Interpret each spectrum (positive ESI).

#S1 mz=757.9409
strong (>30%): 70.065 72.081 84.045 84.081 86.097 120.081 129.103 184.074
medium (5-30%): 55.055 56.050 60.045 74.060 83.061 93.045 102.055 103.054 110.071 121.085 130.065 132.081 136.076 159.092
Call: By mass alone: 159.092 C10H11N2+, 136.076 C8H10NO+, 132.081 C9H10N+, 130.065 C9H8N+, 129.103 C6H13N2O+, 120.081 C8H10N+, 110.071 C5H8N3+, 103.054 C8H7+, 102.055 C4H8NO2+, 93.045 C5H5N2+, 86.097 C5H12N+, 84.081 C5H10N+, 84.045 C4H6NO+, 83.061 C4H7N2+, 74.060 C3H8NO+, 72.081 C4H10N+, 70.065 C4H8N+, 60.045 C2H6NO+, 56.050 C3H6N+, 55.055 C4H7+. Formula: undetermined. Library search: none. Observed at 4.4 min.

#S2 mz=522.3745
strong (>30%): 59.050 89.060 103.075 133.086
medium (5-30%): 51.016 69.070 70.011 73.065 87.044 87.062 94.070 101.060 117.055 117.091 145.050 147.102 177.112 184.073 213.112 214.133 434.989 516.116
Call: By mass alone: 147.102 C7H15O3+, 145.050 C6H9O4+, 133.086 C6H13O3+, 117.091 C6H13O2+, 117.055 C5H9O3+, 103.075 C5H11O2+, 101.060 C5H9O2+, 89.060 C4H9O2+, 87.044 C4H7O2+, 73.065 C4H9O+, 69.070 C5H9+, 59.050 C3H7O+. Formula: undetermined. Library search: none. Observed at 4.5 min.

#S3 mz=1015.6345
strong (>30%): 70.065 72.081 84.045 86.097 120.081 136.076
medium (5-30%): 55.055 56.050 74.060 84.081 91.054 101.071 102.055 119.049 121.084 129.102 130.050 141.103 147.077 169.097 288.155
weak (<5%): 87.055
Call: By mass alone: 169.097 C8H13N2O2+, 147.077 C5H11N2O3+, 141.103 C7H13N2O+, 136.076 C8H10NO+, 130.050 C5H8NO3+, 129.102 C6H13N2O+, 120.081 C8H10N+, 102.055 C4H8NO2+, 101.071 C4H9N2O+, 91.054 C7H7+, 86.097 C5H12N+, 84.081 C5H10N+, 84.045 C4H6NO+, 74.060 C3H8NO+, 72.081 C4H10N+, 70.065 C4H8N+, 56.050 C3H6N+, 55.055 C4H7+. Formula: undetermined. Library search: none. Observed at 4.5 min.

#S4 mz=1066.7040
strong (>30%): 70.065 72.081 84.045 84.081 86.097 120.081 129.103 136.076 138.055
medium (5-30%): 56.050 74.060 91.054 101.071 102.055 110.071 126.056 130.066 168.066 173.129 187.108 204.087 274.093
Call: By mass alone: 173.129 C8H17N2O2+, 168.066 C8H10NO3+, 138.055 C7H8NO2+, 136.076 C8H10NO+, 130.066 C9H8N+, 129.103 C6H13N2O+, 126.056 C6H8NO2+, 120.081 C8H10N+, 110.071 C5H8N3+, 102.055 C4H8NO2+, 101.071 C4H9N2O+, 91.054 C7H7+, 86.097 C5H12N+, 84.081 C5H10N+, 84.045 C4H6NO+, 74.060 C3H8NO+, 72.081 C4H10N+, 70.065 C4H8N+, 56.050 C3H6N+. Formula: undetermined. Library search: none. Observed at 4.6 min.

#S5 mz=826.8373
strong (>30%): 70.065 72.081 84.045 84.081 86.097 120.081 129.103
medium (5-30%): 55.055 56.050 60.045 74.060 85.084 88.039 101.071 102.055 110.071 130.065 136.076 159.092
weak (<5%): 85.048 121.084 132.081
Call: By mass alone: 159.092 C10H11N2+, 136.076 C8H10NO+, 130.065 C9H8N+, 129.103 C6H13N2O+, 120.081 C8H10N+, 110.071 C5H8N3+, 102.055 C4H8NO2+, 101.071 C4H9N2O+, 88.039 C3H6NO2+, 86.097 C5H12N+, 84.081 C5H10N+, 84.045 C4H6NO+, 74.060 C3H8NO+, 72.081 C4H10N+, 70.065 C4H8N+, 60.045 C2H6NO+, 56.050 C3H6N+, 55.055 C4H7+. Formula: undetermined. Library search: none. Observed at 4.6 min.

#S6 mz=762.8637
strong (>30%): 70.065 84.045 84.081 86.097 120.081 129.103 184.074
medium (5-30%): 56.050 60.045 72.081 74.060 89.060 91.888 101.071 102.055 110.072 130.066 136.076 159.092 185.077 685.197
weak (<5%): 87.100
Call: By mass alone: 159.092 C10H11N2+, 136.076 C8H10NO+, 130.066 C9H8N+, 129.103 C6H13N2O+, 120.081 C8H10N+, 110.072 C5H8N3+, 102.055 C4H8NO2+, 101.071 C4H9N2O+, 89.060 C4H9O2+, 86.097 C5H12N+, 84.081 C5H10N+, 84.045 C4H6NO+, 74.060 C3H8NO+, 72.081 C4H10N+, 70.065 C4H8N+, 60.045 C2H6NO+, 56.050 C3H6N+. Formula: undetermined. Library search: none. Observed at 4.7 min.

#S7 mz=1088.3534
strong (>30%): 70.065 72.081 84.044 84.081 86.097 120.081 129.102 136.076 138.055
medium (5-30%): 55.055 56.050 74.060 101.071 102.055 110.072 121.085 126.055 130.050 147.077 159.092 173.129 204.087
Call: By mass alone: 173.129 C8H17N2O2+, 159.092 C10H11N2+, 147.077 C5H11N2O3+, 138.055 C7H8NO2+, 136.076 C8H10NO+, 130.050 C5H8NO3+, 129.102 C6H13N2O+, 126.055 C6H8NO2+, 120.081 C8H10N+, 110.072 C5H8N3+, 102.055 C4H8NO2+, 101.071 C4H9N2O+, 86.097 C5H12N+, 84.081 C5H10N+, 84.044 C4H6NO+, 74.060 C3H8NO+, 72.081 C4H10N+, 70.065 C4H8N+, 56.050 C3H6N+, 55.055 C4H7+. Formula: undetermined. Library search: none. Observed at 4.8 min.

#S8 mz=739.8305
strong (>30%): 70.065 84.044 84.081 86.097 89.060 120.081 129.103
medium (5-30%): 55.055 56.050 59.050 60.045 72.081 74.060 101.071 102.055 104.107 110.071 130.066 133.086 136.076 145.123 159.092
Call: By mass alone: 159.092 C10H11N2+, 145.123 C8H17O2+, 136.076 C8H10NO+, 133.086 C6H13O3+, 130.066 C9H8N+, 129.103 C6H13N2O+, 120.081 C8H10N+, 110.071 C5H8N3+, 104.107 C5H14NO+, 102.055 C4H8NO2+, 101.071 C4H9N2O+, 89.060 C4H9O2+, 86.097 C5H12N+, 84.081 C5H10N+, 84.044 C4H6NO+, 74.060 C3H8NO+, 72.081 C4H10N+, 70.065 C4H8N+, 60.045 C2H6NO+, 59.050 C3H7O+, 56.050 C3H6N+, 55.055 C4H7+. Formula: undetermined. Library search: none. Observed at 5.1 min.

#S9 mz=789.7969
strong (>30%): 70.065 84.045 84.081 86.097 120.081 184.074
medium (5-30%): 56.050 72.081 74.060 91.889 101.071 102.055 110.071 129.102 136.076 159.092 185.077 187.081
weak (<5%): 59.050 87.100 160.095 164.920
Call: By mass alone: 159.092 C10H11N2+, 136.076 C8H10NO+, 129.102 C6H13N2O+, 120.081 C8H10N+, 110.071 C5H8N3+, 102.055 C4H8NO2+, 101.071 C4H9N2O+, 86.097 C5H12N+, 84.081 C5H10N+, 84.045 C4H6NO+, 74.060 C3H8NO+, 72.081 C4H10N+, 70.065 C4H8N+, 56.050 C3H6N+. Formula: undetermined. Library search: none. Observed at 5.1 min.

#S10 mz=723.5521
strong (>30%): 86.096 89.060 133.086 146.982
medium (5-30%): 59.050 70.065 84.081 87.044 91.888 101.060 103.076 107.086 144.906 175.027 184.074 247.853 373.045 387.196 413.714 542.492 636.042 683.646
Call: By mass alone: 133.086 C6H13O3+, 107.086 C8H11+, 103.076 C5H11O2+, 101.060 C5H9O2+, 89.060 C4H9O2+, 87.044 C4H7O2+, 86.096 C5H12N+, 84.081 C5H10N+, 70.065 C4H8N+, 59.050 C3H7O+. Formula: undetermined. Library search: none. Observed at 5.7 min.

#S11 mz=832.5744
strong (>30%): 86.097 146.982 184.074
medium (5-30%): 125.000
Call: Tentative composition C46H82NNaO8P+. What was isolated is the M+2 isotope of that ion. Observed at 5.8 min.

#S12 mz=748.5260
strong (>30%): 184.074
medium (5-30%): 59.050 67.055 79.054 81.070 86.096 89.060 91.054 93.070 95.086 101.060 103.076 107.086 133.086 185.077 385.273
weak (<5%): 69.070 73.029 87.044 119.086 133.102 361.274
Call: Tentative composition C43H75NO7P+. This scan alone may not settle the call. Observed at 6.7 min.
Peak formulas, by exact mass: m/z 59.050 C3H7O+ | m/z 67.055 C5H7+ | m/z 69.070 C5H9+ | m/z 73.029 C3H5O2+ | m/z 79.054 C6H7+ | m/z 81.070 C6H9+ | m/z 86.096 C5H12N+ | m/z 87.044 C4H7O2+ | m/z 91.054 C7H7+ | m/z 93.070 C7H9+ | m/z 95.086 C7H11+ | m/z 101.060 C5H9O2+ | m/z 103.076 C5H11O2+ | m/z 107.086 C8H11+ | m/z 119.086 C9H11+ | m/z 133.102 C10H13+ | m/z 184.074 C5H15NO4P+ | m/z 361.274 C23H37O3+ | m/z 385.273 C18H42O6P+

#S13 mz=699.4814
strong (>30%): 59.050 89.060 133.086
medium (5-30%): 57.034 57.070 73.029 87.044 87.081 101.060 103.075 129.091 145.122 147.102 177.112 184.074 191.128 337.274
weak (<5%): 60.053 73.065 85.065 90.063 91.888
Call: By mass alone: 147.102 C7H15O3+, 145.122 C8H17O2+, 133.086 C6H13O3+, 129.091 C7H13O2+, 103.075 C5H11O2+, 101.060 C5H9O2+, 89.060 C4H9O2+, 87.081 C5H11O+, 87.044 C4H7O2+, 73.029 C3H5O2+, 59.050 C3H7O+, 57.070 C4H9+, 57.034 C3H5O+. Formula candidates: C35H72O11P+ 0.32; C40H68NaO8+ 0.13. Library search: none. Observed at 6.9 min.

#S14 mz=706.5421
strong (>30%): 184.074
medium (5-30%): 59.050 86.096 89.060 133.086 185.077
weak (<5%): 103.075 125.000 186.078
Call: By mass alone: 133.086 C6H13O3+, 89.060 C4H9O2+, 86.096 C5H12N+, 59.050 C3H7O+. Formula: undetermined. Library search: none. Observed at 7.0 min.

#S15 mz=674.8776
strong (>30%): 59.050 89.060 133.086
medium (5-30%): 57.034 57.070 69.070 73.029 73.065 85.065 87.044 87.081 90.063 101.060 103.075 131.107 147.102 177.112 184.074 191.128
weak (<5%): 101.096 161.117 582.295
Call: By mass alone: 147.102 C7H15O3+, 133.086 C6H13O3+, 131.107 C7H15O2+, 103.075 C5H11O2+, 101.060 C5H9O2+, 89.060 C4H9O2+, 87.081 C5H11O+, 87.044 C4H7O2+, 85.065 C5H9O+, 73.065 C4H9O+, 73.029 C3H5O2+, 69.070 C5H9+, 59.050 C3H7O+, 57.070 C4H9+, 57.034 C3H5O+. Formula: undetermined. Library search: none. Observed at 7.2 min.

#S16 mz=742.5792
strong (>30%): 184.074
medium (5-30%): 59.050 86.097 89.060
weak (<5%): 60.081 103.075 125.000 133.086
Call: By mass alone: 89.060 C4H9O2+, 86.097 C5H12N+, 59.050 C3H7O+. Formula: undetermined. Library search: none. Observed at 7.3 min.

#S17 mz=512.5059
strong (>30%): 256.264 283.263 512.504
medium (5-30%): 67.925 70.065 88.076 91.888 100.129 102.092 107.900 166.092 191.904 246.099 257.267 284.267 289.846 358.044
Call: Tentative composition C32H66NO3+. This scan alone may not settle the call. Observed at 8.2 min.
Peak formulas, by exact mass: m/z 70.065 C4H8N+ | m/z 88.076 C4H10NO+ | m/z 102.092 C5H12NO+ | m/z 256.264 C16H34NO+ | m/z 283.263 C18H35O2+ | m/z 512.504 C32H66NO3+ (precursor)

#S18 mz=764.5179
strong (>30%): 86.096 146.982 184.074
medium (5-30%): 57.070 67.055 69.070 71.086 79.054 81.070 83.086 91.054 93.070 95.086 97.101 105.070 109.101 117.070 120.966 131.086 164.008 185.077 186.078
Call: By mass alone: 131.086 C10H11+, 117.070 C9H9+, 109.101 C8H13+, 105.070 C8H9+, 97.101 C7H13+, 95.086 C7H11+, 93.070 C7H9+, 91.054 C7H7+, 86.096 C5H12N+, 83.086 C6H11+, 81.070 C6H9+, 79.054 C6H7+, 71.086 C5H11+, 69.070 C5H9+, 67.055 C5H7+, 57.070 C4H9+. Formula: undetermined. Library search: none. Observed at 8.3 min.

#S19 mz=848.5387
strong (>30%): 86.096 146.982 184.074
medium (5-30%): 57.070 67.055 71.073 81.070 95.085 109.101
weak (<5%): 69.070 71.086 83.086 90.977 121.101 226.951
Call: By mass alone: 109.101 C8H13+, 95.085 C7H11+, 86.096 C5H12N+, 81.070 C6H9+, 67.055 C5H7+, 57.070 C4H9+. Formula: undetermined. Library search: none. Observed at 8.3 min.

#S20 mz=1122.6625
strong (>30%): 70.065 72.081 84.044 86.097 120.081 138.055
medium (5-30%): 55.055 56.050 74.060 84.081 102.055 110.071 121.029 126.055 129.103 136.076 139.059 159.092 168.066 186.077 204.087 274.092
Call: By mass alone: 168.066 C8H10NO3+, 159.092 C10H11N2+, 138.055 C7H8NO2+, 136.076 C8H10NO+, 129.103 C6H13N2O+, 126.055 C6H8NO2+, 120.081 C8H10N+, 110.071 C5H8N3+, 102.055 C4H8NO2+, 86.097 C5H12N+, 84.081 C5H10N+, 84.044 C4H6NO+, 74.060 C3H8NO+, 72.081 C4H10N+, 70.065 C4H8N+, 56.050 C3H6N+, 55.055 C4H7+. Formula: undetermined. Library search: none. Observed at 8.4 min.

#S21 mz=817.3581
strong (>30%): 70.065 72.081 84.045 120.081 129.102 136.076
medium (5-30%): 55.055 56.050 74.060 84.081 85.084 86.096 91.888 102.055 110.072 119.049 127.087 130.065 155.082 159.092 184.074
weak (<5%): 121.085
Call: By mass alone: 159.092 C10H11N2+, 155.082 C7H11N2O2+, 136.076 C8H10NO+, 130.065 C9H8N+, 129.102 C6H13N2O+, 127.087 C6H11N2O+, 120.081 C8H10N+, 110.072 C5H8N3+, 102.055 C4H8NO2+, 86.096 C5H12N+, 84.081 C5H10N+, 84.045 C4H6NO+, 74.060 C3H8NO+, 72.081 C4H10N+, 70.065 C4H8N+, 56.050 C3H6N+, 55.055 C4H7+. Formula: undetermined. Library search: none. Observed at 8.5 min.

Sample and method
Source: Homo sapiens
Mass spectrometer: Q Exactive
Study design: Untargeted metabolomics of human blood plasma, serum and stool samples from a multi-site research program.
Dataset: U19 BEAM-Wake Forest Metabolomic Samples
